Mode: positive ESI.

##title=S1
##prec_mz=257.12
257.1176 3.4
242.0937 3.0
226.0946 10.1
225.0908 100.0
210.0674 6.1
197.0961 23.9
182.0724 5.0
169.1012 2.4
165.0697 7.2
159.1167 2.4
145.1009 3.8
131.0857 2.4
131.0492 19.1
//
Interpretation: Probably not a sample metabolite as such: calcium adduct ion, CaC13H19N3+. Estimated probability 0.62. Retention time: 4.7 min.

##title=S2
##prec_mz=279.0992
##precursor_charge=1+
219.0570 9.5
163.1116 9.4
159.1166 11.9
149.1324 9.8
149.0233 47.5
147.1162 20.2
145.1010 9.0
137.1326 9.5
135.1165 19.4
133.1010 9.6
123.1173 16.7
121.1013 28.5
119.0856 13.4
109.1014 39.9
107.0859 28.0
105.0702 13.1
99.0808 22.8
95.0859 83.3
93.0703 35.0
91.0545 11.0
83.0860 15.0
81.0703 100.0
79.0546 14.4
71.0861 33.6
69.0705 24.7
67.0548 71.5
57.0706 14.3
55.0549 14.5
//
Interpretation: Low-mass fragments fit 159.1166 C12H15+, 145.1010 C11H13+, 137.1326 C10H17+, 135.1165 C10H15+, 133.1010 C10H13+, 123.1173 C9H15+, 119.0856 C9H11+, 109.1014 C8H13+, 107.0859 C8H11+, 105.0702 C8H9+, 95.0859 C7H11+, 93.0703 C7H9+, 91.0545 C7H7+, 83.0860 C6H11+, 81.0703 C6H9+, 79.0546 C6H7+, 71.0861 C5H11+, 69.0705 C5H9+, 67.0548 C5H7+, 57.0706 C4H9+, 55.0549 C4H7+. Retention time: 4.7 min.

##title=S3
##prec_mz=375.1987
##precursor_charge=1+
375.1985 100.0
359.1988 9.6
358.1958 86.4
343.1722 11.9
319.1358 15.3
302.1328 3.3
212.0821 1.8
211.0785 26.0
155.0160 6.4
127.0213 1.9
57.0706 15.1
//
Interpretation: Low-mass fragments fit 57.0706 C4H9+. Retention time: 4.7 min.

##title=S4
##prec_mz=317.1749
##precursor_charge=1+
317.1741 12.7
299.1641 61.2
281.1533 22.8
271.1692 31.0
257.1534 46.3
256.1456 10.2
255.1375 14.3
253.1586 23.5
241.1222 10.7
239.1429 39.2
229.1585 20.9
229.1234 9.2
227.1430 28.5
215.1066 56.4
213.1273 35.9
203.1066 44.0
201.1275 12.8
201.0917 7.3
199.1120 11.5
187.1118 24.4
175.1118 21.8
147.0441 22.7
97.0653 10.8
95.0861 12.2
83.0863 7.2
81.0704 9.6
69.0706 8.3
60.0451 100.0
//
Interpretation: Low-mass fragments fit 95.0861 C7H11+, 83.0863 C6H11+, 81.0704 C6H9+, 69.0706 C5H9+, 60.0451 C2H6NO+. Retention time: 4.7 min.

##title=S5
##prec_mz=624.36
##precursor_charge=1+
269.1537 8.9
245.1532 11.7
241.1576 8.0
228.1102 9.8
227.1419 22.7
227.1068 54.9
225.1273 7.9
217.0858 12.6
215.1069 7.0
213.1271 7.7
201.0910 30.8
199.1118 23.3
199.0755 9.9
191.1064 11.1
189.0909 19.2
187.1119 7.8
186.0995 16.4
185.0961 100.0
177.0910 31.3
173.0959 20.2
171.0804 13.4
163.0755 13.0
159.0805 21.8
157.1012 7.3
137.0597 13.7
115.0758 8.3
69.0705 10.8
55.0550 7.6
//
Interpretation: Low-mass fragments fit 157.1012 C12H13+, 69.0705 C5H9+, 55.0550 C4H7+. Retention time: 4.8 min.

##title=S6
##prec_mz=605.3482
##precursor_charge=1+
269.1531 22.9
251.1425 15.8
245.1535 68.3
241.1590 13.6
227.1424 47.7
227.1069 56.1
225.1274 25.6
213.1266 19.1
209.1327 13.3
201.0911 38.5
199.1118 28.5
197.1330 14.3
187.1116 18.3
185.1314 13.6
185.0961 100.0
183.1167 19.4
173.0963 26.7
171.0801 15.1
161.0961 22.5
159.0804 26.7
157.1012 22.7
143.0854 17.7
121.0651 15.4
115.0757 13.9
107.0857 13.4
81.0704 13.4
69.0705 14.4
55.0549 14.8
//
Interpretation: Low-mass fragments fit 157.1012 C12H13+, 143.0854 C11H11+, 107.0857 C8H11+, 81.0704 C6H9+, 69.0705 C5H9+, 55.0549 C4H7+. Retention time: 4.8 min.

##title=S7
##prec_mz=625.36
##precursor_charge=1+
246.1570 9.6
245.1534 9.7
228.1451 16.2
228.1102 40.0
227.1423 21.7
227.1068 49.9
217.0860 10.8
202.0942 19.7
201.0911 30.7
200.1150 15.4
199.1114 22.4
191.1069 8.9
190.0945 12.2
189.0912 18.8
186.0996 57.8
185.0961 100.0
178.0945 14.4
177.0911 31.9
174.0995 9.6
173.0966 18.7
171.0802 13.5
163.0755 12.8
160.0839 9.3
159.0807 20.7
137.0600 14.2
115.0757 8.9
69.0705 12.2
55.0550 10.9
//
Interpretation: Low-mass fragments fit 69.0705 C5H9+, 55.0550 C4H7+. Retention time: 4.8 min.

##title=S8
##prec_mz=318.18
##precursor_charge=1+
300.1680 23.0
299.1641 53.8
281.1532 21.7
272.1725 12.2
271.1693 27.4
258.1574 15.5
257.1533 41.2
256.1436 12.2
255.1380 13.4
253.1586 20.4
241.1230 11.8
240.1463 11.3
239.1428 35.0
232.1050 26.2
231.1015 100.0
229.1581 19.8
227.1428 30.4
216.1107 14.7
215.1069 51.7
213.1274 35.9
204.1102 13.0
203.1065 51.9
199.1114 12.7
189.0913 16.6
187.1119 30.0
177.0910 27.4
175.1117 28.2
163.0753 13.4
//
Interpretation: Not annotated. Retention time: 4.8 min.

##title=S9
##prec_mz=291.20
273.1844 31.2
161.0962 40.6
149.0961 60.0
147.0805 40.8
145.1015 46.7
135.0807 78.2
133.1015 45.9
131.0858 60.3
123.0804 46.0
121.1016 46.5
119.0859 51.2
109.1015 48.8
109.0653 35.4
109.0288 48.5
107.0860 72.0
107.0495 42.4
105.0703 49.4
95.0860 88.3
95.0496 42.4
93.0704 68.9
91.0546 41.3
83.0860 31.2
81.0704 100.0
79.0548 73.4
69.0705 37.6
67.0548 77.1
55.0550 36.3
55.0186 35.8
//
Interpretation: Low-mass fragments fit 91.0546 C7H7+, 83.0860 C6H11+, 81.0704 C6H9+, 79.0548 C6H7+, 69.0705 C5H9+, 67.0548 C5H7+, 55.0550 C4H7+, 55.0186 C3H3O+. Commonly read as 91.0546 (benzyl or tropylium), though other structures fit. Retention time: 4.8 min.

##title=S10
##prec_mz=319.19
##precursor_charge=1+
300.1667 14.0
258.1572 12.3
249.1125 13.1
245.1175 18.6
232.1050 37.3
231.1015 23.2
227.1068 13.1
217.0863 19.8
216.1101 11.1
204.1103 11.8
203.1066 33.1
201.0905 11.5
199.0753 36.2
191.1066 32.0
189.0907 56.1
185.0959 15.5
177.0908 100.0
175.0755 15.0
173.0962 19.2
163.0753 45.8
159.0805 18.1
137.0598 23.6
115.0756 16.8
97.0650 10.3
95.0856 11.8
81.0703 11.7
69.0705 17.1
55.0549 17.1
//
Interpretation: Low-mass fragments fit 95.0856 C7H11+, 81.0703 C6H9+, 69.0705 C5H9+, 55.0549 C4H7+. Retention time: 4.8 min.

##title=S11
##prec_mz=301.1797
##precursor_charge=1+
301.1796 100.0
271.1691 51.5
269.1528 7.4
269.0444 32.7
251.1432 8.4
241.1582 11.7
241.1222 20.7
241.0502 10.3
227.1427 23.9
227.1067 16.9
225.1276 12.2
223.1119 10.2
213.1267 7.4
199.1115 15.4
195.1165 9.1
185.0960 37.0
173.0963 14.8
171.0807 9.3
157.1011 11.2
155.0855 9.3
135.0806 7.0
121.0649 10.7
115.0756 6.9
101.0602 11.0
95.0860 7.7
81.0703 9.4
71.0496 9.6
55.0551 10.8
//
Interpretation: Low-mass fragments fit 157.1011 C12H13+, 155.0855 C12H11+, 95.0860 C7H11+, 81.0703 C6H9+, 71.0496 C4H7O+, 55.0551 C4H7+. Retention time: 4.8 min.

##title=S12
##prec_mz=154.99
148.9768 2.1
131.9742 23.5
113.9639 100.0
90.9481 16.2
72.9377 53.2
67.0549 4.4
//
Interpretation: Likely inorganic or metal-containing ion. Estimated probability 0.80. Retention time: 4.8 min.

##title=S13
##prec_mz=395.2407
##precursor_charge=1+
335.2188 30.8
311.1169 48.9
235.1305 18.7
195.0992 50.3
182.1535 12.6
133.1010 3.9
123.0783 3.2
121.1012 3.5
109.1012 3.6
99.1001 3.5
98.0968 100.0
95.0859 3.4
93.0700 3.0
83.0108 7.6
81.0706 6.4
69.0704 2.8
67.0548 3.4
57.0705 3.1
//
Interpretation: Low-mass fragments fit 98.0968 C6H12N+, 81.0706 C6H9+. Retention time: 4.8 min.

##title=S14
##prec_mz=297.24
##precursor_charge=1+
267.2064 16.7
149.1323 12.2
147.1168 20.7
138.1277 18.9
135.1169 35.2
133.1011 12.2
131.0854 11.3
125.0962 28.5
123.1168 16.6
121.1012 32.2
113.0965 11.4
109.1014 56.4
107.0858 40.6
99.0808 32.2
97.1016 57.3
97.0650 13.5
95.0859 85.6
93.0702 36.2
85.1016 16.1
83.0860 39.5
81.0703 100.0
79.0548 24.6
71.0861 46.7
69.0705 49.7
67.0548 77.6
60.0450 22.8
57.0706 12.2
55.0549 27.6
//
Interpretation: Low-mass fragments fit 97.1016 C7H13+, 95.0859 C7H11+, 93.0702 C7H9+, 85.1016 C6H13+, 83.0860 C6H11+, 81.0703 C6H9+, 79.0548 C6H7+, 71.0861 C5H11+, 69.0705 C5H9+, 67.0548 C5H7+, 60.0450 C2H6NO+, 57.0706 C4H9+, 55.0549 C4H7+. Retention time: 4.8 min.

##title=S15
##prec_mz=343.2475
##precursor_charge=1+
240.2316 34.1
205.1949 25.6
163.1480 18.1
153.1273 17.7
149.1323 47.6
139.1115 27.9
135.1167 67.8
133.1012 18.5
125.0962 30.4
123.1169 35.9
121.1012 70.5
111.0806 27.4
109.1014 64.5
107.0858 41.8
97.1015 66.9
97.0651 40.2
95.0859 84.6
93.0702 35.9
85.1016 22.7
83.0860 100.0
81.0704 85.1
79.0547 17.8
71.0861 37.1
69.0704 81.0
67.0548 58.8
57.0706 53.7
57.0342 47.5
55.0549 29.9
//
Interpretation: Low-mass fragments fit 163.1480 C12H19+, 149.1323 C11H17+, 135.1167 C10H15+, 133.1012 C10H13+, 123.1169 C9H15+, 109.1014 C8H13+, 107.0858 C8H11+, 97.1015 C7H13+, 95.0859 C7H11+, 93.0702 C7H9+, 85.1016 C6H13+, 83.0860 C6H11+, 81.0704 C6H9+, 79.0547 C6H7+, 71.0861 C5H11+, 69.0704 C5H9+, 67.0548 C5H7+, 57.0706 C4H9+, 57.0342 C3H5O+, 55.0549 C4H7+. Retention time: 4.8 min.

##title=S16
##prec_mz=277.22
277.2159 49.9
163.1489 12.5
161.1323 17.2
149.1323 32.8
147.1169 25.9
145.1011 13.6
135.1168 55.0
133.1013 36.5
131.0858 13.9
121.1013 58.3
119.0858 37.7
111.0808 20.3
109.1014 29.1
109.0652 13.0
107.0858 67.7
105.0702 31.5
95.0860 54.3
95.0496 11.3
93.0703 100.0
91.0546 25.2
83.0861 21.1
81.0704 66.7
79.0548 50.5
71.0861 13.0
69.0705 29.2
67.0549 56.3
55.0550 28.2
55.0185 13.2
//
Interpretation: Low-mass fragments fit 71.0861 C5H11+, 69.0705 C5H9+, 67.0549 C5H7+, 55.0550 C4H7+, 55.0185 C3H3O+. Retention time: 4.8 min.

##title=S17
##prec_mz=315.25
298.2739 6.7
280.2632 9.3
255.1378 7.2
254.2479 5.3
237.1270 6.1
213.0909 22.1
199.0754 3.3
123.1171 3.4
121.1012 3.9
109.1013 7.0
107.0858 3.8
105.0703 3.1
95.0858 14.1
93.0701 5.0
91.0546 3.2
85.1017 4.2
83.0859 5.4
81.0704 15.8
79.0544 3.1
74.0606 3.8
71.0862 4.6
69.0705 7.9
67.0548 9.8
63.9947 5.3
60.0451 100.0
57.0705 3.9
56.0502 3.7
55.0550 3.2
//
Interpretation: Low-mass fragments fit 109.1013 C8H13+, 95.0858 C7H11+, 93.0701 C7H9+, 83.0859 C6H11+, 81.0704 C6H9+, 69.0705 C5H9+, 67.0548 C5H7+, 60.0451 C2H6NO+. Retention time: 4.9 min.

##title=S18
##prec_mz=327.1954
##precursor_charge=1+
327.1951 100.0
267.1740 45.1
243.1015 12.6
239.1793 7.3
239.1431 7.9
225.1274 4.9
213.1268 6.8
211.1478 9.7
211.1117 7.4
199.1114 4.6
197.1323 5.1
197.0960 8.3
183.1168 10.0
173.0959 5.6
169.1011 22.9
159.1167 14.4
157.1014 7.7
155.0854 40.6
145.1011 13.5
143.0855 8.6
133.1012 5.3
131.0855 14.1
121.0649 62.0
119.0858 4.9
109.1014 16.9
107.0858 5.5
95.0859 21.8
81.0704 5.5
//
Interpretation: Low-mass fragments fit 169.1011 C13H13+, 159.1167 C12H15+, 157.1014 C12H13+, 155.0854 C12H11+, 145.1011 C11H13+, 143.0855 C11H11+, 133.1012 C10H13+, 131.0855 C10H11+, 119.0858 C9H11+, 109.1014 C8H13+, 107.0858 C8H11+, 95.0859 C7H11+, 81.0704 C6H9+. Retention time: 4.9 min.

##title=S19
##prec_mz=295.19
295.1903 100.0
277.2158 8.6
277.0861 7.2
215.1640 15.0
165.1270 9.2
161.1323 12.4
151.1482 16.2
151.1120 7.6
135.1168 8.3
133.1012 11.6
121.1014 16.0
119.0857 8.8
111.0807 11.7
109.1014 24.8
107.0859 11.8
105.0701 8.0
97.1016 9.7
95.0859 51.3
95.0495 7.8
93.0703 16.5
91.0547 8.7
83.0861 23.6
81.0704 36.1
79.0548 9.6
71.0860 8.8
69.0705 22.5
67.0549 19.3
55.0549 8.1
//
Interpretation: Low-mass fragments fit 161.1323 C12H17+, 151.1482 C11H19+, 135.1168 C10H15+, 133.1012 C10H13+, 119.0857 C9H11+, 109.1014 C8H13+, 107.0859 C8H11+, 105.0701 C8H9+, 97.1016 C7H13+, 95.0859 C7H11+, 93.0703 C7H9+, 91.0547 C7H7+, 83.0861 C6H11+, 81.0704 C6H9+, 79.0548 C6H7+, 71.0860 C5H11+, 69.0705 C5H9+, 67.0549 C5H7+, 55.0549 C4H7+. Commonly read as 91.0547 (benzyl or tropylium), though other structures fit. Retention time: 4.9 min.

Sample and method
Species: Euphorbiaceae
MS platform: Q-Exactive Plus
Preparation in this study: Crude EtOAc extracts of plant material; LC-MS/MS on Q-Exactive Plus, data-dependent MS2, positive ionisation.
Method: Q-Exactive Plus, ddMS2, positive mode
Setting: New Caledonia
Extract: ethyl acetate
Material: plant crude extract
Dataset: New Caledonian Euphorbiaceae part2
Repository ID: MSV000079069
